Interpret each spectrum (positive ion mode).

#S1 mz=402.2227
- very strong (50-100%): 173.128 [C8H17N2O2+]
- strong (20-50%): 110.070,120.082,129.102 [C6H13N2O+],199.180 [C11H23N2O+],203.101,254.162 [C13H22N2O3+•]
- medium (5-20%): 143.120,157.097 [C7H13N2O2+],159.080 [C11H11O+],175.107 [C7H15N2O3+],187.144 [C9H19N2O2+],201.119,230.154 [C15H20NO+ (loss of C3H12N2O6)],237.134 [C13H19NO3+•],253.093 [C12H15NO5+•],288.190 [C13H26N3O4+ (loss of C5H6O3)],373.238
Which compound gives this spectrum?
Tentative composition C18H32N3O7+. This scan alone may not settle the call. Estimated probability 0.77. Observed at 3.5 min.

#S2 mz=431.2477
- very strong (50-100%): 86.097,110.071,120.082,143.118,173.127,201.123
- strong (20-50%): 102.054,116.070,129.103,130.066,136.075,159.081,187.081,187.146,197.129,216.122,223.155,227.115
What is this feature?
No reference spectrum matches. Formula: undetermined. Small ions: 143.118 C7H15N2O+, 136.075 C8H10NO+, 116.070 C5H10NO2+, 110.071 C5H8N3+, 102.054 C4H8NO2+. Commonly read as 136.075 (tyrosine immonium), 110.071 (histidine immonium), though other structures fit. Observed at 3.5 min.

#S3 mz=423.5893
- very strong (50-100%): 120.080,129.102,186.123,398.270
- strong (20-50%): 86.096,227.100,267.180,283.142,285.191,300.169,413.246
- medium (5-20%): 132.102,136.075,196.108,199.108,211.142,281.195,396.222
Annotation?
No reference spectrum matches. Formula: undetermined. Small ions: 132.102 C6H14NO2+, 129.102 C6H13N2O+, 120.080 C8H10N+, 86.096 C5H12N+. Commonly read as 120.080 (phenylalanine immonium), 86.096 (leucine or isoleucine immonium), though other structures fit. Observed at 3.5 min.

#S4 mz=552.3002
- very strong (50-100%): 120.079,129.102 [C6H13N2O+],136.075 [C8H10NO+],201.124 [C9H17N2O3+],258.145 [C11H20N3O4+]
- strong (20-50%): 86.096 [C5H12N+],110.071 [C5H8N3+],116.069,130.085 [C6H12NO2+],143.117 [C7H15N2O+],147.111,155.081 [C7H11N2O2+],159.087 [C5H11N4O2+],166.085,215.136,229.155 [C11H21N2O3+],297.152,496.360
Annotation?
Tentative composition C26H42N5O8+. This scan alone may not settle the call. Estimated probability 0.56. Observed at 3.6 min.

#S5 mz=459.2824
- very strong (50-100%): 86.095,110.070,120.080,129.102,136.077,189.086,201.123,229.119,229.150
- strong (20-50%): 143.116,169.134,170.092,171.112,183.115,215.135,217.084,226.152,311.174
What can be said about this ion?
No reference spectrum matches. Formula: undetermined. Small ions: 171.112 C8H15N2O2+, 170.092 C7H12N3O2+, 129.102 C6H13N2O+, 120.080 C8H10N+. Commonly read as 120.080 (phenylalanine immonium), though other structures fit. Observed at 3.5 min.

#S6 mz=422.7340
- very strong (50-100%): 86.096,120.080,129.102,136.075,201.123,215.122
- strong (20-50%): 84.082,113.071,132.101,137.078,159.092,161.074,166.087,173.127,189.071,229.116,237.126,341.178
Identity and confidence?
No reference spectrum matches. Formula: undetermined. Small ions: 159.092 C10H11N2+, 136.075 C8H10NO+, 132.101 C6H14NO2+, 129.102 C6H13N2O+, 120.080 C8H10N+, 113.071 C5H9N2O+, 86.096 C5H12N+. Commonly read as 159.092 (tryptophan immonium), 136.075 (tyrosine immonium), 120.080 (phenylalanine immonium), though other structures fit. Observed at 3.6 min.

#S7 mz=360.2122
- very strong (50-100%): 120.081 [C8H10N+],201.123 [C9H17N2O3+ (loss of C7H13NO3)]
- strong (20-50%): 86.095 [C5H12N+],110.069,132.103,138.093,141.102 [C7H13N2O+],143.118 [C7H15N2O+],156.100,183.112 [C9H15N2O2+ (loss of C7H15NO4)]
- medium (5-20%): 84.082,88.036,113.106 [C6H13N2+],132.083,159.101 [C8H15O3+],185.099,215.137 [C10H19N2O3+ (loss of C6H11NO3)],259.154 [C13H23O5+ (loss of C3H7N3O)]
What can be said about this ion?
Tentative composition C16H30N3O6+. Estimated probability 0.55. Observed at 3.5 min.
Structure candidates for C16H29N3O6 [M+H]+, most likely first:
Asp-Ile-Leu, CCC(C)C(NC(=O)C(N)CC(=O)O)C(=O)NC(CC(C)C)C(=O)O (0.11)
Asp-Leu-Leu, CC(C)CC(NC(=O)C(CC(C)C)NC(=O)C(N)CC(=O)O)C(=O)O (0.08)
Asp-Ile-Ile, CCC(C)C(NC(=O)C(NC(=O)C(N)CC(=O)O)C(C)CC)C(=O)O (0.08)
Leu-Asp-Leu, CC(C)CC(N)C(=O)NC(CC(=O)O)C(=O)NC(CC(C)C)C(=O)O (0.07)
Asp-Leu-Ile, CCC(C)C(NC(=O)C(CC(C)C)NC(=O)C(N)CC(=O)O)C(=O)O (0.04)
something else (0.62)

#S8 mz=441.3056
- very strong (50-100%): 215.139 [C10H19N2O3+]
- strong (20-50%): 110.071 [C5H8N3+],120.080 [C8H10N+],129.101 [C6H13N2O+],136.074 [C8H10NO+]
- medium (5-20%): 84.081 [C5H10N+],86.097 [C5H12N+],169.136,183.146,187.140,195.112 [C10H15N2O2+],197.131 [C15H17+],199.108 [C9H15N2O3+],199.175,201.122 [C9H17N2O3+],214.153 [C10H20N3O2+],229.153,251.100
Annotation?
Tentative composition C22H41N4O5+. This scan alone may not settle the call. Estimated probability 0.72. Observed at 3.5 min.

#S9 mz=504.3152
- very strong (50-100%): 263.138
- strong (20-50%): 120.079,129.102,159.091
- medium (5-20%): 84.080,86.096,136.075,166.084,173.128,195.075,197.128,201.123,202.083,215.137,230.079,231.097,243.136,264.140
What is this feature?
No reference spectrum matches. Formula: undetermined. Small ions: 173.128 C8H17N2O2+, 159.091 C10H11N2+, 136.075 C8H10NO+, 129.102 C6H13N2O+, 86.096 C5H12N+. Commonly read as 159.091 (tryptophan immonium), 86.096 (leucine or isoleucine immonium), though other structures fit. Observed at 3.6 min.

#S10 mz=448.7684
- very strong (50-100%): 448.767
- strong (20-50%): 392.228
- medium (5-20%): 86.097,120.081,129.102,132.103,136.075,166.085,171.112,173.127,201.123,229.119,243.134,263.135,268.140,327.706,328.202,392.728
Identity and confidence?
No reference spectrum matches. Formula: undetermined. Small ions: 171.112 C8H15N2O2+, 136.075 C8H10NO+, 129.102 C6H13N2O+, 86.097 C5H12N+. Commonly read as 136.075 (tyrosine immonium), 86.097 (leucine or isoleucine immonium), though other structures fit. Observed at 3.5 min.

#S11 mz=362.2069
- very strong (50-100%): 120.081 [C8H10N+],201.123 [C9H17N2O3+ (loss of C10H11NO)],215.138 [C10H19N2O3+ (loss of C9H9NO)]
- strong (20-50%): 84.081 [C5H10N+],110.072 [C5H8N3+],141.103,156.100,170.060 [C11H8NO+ (loss of C8H20N2O3)]
- medium (5-20%): 103.056,104.054,110.098,129.103,132.081 [C9H10N+],136.074 [C8H10NO+],157.105,166.082 [C4H12N3O4+ (loss of C15H16)],184.099 [C12H12N2+•],245.185
Which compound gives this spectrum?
Tentative composition C19H28N3O4+. Estimated probability 0.53. Observed at 3.4 min.

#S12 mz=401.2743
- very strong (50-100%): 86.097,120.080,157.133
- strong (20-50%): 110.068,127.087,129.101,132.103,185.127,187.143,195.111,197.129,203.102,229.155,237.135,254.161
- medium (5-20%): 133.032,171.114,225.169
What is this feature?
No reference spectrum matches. Formula: undetermined. Small ions: 157.133 C8H17N2O+, 127.087 C6H11N2O+, 120.080 C8H10N+. Commonly read as 120.080 (phenylalanine immonium), though other structures fit. Observed at 3.5 min.

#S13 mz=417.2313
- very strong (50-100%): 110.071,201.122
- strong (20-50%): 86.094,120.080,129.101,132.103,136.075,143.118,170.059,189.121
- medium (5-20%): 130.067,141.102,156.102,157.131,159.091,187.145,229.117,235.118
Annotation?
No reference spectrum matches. Formula: undetermined. Small ions: 156.102 C8H14NO2+, 143.118 C7H15N2O+, 136.075 C8H10NO+, 110.071 C5H8N3+. Commonly read as 136.075 (tyrosine immonium), 110.071 (histidine immonium), though other structures fit. Observed at 3.6 min.

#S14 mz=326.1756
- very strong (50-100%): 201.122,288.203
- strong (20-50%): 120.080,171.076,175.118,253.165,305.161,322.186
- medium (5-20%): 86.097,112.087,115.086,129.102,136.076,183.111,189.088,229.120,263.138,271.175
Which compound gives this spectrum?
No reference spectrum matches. Formula: undetermined. Small ions: 129.102 C6H13N2O+, 120.080 C8H10N+. Commonly read as 120.080 (phenylalanine immonium), though other structures fit. Observed at 3.5 min.

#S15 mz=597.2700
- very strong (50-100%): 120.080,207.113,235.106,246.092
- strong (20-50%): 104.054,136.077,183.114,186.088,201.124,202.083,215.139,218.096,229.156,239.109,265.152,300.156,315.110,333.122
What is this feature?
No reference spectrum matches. Formula: undetermined. Small ions: 120.080 C8H10N+. Commonly read as 120.080 (phenylalanine immonium), though other structures fit. Observed at 3.6 min.

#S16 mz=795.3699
- very strong (50-100%): 580.278
- strong (20-50%): 300.137,384.186,463.197,515.224,581.282,795.366 [precursor]
- medium (5-20%): 169.095,188.100,216.096,229.152,412.188,435.209,497.219,498.190,518.226 [C21H36N5O8S+],678.290,777.361
What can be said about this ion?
Tentative composition C35H55N8O11S+. Estimated probability 0.51. Observed at 3.6 min.

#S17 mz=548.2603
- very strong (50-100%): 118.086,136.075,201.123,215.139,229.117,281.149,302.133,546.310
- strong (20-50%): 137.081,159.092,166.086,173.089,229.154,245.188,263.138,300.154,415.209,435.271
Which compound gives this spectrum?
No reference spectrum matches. Formula: undetermined. Small ions: 166.086 C9H12NO2+, 136.075 C8H10NO+. Commonly read as 136.075 (tyrosine immonium), though other structures fit. Observed at 3.6 min.

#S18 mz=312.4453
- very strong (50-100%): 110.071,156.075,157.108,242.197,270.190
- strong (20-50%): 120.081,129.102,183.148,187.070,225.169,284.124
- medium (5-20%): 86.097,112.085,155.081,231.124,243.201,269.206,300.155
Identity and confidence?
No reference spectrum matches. Formula: undetermined. Small ions: 110.071 C5H8N3+. Commonly read as 110.071 (histidine immonium), though other structures fit. Observed at 3.5 min.

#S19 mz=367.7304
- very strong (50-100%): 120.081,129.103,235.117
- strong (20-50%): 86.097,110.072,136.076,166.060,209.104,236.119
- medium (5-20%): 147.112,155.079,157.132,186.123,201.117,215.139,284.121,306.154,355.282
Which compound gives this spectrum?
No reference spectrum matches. Formula: undetermined. Small ions: 166.060 C7H8N3O2+, 147.112 C6H15N2O2+. Observed at 3.5 min.

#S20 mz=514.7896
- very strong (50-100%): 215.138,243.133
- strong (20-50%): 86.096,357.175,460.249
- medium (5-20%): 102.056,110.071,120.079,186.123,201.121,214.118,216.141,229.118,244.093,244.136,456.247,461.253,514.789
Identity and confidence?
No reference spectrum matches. Formula: undetermined. Small ions: 110.071 C5H8N3+, 86.096 C5H12N+. Commonly read as 86.096 (leucine or isoleucine immonium), though other structures fit. Observed at 3.6 min.

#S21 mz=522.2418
- very strong (50-100%): 127.086 [C6H11N2O+],143.117 [C7H15N2O+],175.089 [C7H15N2OS+],203.084,260.104
- medium (5-20%): 86.097 [C5H12N+],104.055,120.081 [C8H10N+],129.103,136.077,150.058 [C5H12NO2S+],159.091 [C10H11N2+],171.113 [C8H15N2O2+],189.068 [C7H13N2O2S+],204.085,244.090 [C13H14N3S+],263.141 [C11H23N2O3S+],345.195 [C15H29N4O3S+ (loss of C6H11NO3S)]
Which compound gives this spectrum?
Tentative composition C21H40N5O6S2+. Estimated probability 0.69. Observed at 3.6 min.

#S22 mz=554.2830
- very strong (50-100%): 173.128 [C8H17N2O2+]
- strong (20-50%): 120.081 [C8H10N+],166.086 [C9H12NO2+],201.122 [C9H17N2O3+]
- medium (5-20%): 86.094,110.071 [C5H8N3+],129.102 [C6H13N2O+],136.075 [C8H10NO+],155.081 [C7H11N2O2+],161.091 [C6H13N2O3+],189.085,227.103,229.154 [C11H21N2O3+],231.113 [C13H15N2O2+],267.136 [C16H17N3O+•],270.146,318.143,496.359
Which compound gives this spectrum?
Ion C25H40N5O9+, likely [M+H]+ of C25H39N5O9; structure open. Estimated probability 0.80. Observed at 3.5 min.

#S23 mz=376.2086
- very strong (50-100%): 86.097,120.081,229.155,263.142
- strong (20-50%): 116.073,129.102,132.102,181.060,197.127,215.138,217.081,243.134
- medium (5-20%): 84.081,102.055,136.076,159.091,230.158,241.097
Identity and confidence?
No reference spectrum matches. Formula: undetermined. Small ions: 159.091 C10H11N2+, 136.076 C8H10NO+, 129.102 C6H13N2O+, 86.097 C5H12N+. Commonly read as 159.091 (tryptophan immonium), 136.076 (tyrosine immonium), 86.097 (leucine or isoleucine immonium), though other structures fit. Observed at 3.5 min.

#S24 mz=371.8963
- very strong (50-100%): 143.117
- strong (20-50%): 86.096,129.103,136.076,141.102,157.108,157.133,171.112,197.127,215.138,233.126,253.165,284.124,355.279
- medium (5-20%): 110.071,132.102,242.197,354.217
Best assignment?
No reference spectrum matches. Formula: undetermined. Small ions: 171.112 C8H15N2O2+, 157.133 C8H17N2O+, 157.108 C6H13N4O+, 143.117 C7H15N2O+, 141.102 C7H13N2O+, 132.102 C6H14NO2+, 110.071 C5H8N3+, 86.096 C5H12N+. Commonly read as 110.071 (histidine immonium), 86.096 (leucine or isoleucine immonium), though other structures fit. Observed at 3.5 min.

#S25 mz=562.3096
- very strong (50-100%): 102.054 [C4H8NO2+],171.077,201.122 [C9H17N2O3+],215.138 [C10H19N2O3+],300.118 [C12H18N3O6+]
- strong (20-50%): 86.097 [C5H12N+],110.073,120.081 [C8H10N+],136.076 [C8H10NO+],161.091 [C6H13N2O3+],185.092 [C8H13N2O3+],189.085,197.128 [C10H17N2O2+],229.116 [C8H15N5O3+•],229.156,243.134,249.158,318.129 [C12H20N3O7+]
Annotation?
Tentative composition C24H44N5O10+. Estimated probability 0.72. Observed at 3.5 min.

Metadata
Organism: Homo sapiens
Instrument: maXis
Extract: ethyl acetate and methanol
Clinical group: cystic fibrosis
Material: sputum
Method: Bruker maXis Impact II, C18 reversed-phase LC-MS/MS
Data set: Longitudinal CF Sputum Samples
Repository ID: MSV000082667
